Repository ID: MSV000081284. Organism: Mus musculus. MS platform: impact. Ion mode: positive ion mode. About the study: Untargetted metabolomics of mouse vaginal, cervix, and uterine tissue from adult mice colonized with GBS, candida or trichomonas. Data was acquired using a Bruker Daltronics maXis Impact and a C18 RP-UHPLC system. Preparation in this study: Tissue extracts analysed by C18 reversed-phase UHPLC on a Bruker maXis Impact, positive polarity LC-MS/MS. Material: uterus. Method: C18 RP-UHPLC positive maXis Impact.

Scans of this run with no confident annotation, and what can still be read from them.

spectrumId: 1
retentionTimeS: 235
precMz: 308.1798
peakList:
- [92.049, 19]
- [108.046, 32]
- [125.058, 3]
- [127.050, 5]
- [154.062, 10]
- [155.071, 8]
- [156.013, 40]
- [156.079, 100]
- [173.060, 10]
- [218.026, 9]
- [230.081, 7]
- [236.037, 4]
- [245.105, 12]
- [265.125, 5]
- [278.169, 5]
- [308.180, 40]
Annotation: Low-mass fragments fit 92.049 C6H6N+. Formula: undetermined. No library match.

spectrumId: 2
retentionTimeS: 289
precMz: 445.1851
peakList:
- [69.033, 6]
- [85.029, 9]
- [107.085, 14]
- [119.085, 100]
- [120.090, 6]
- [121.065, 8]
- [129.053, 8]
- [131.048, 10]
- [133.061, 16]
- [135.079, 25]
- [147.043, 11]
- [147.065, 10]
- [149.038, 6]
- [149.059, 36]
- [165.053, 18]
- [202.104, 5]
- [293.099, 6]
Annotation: Likely formula C24H28O8 ([M+H]+, ion C24H29O8+).
Peak assignments: 149.059 = C9H9O2+ | 147.065 = C6H11O4+ | 147.043 = C9H7O2+ | 131.048 = C9H7O+ | 121.065 = C8H9O+ | 119.085 = C9H11+ | 107.085 = C8H11+ | 85.029 = C4H5O2+ | 69.033 = C4H5O+

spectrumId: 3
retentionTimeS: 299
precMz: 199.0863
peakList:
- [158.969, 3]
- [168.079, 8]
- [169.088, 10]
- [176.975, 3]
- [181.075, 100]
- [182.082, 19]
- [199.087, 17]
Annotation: Best ion formula, uncertain: C12H11N2O+. This scan alone may not settle the call.
Peak assignments: 199.087 = C12H11N2O+ (precursor) | 181.075 = C12H9N2+ (loss of H2O)
Possible structures for C12H10N2O [M+H]+ (probability): 4-Nitrosodiphenylamine, O=Nc1ccc(Nc2ccccc2)cc1, p=0.10 | not listed, p=0.90
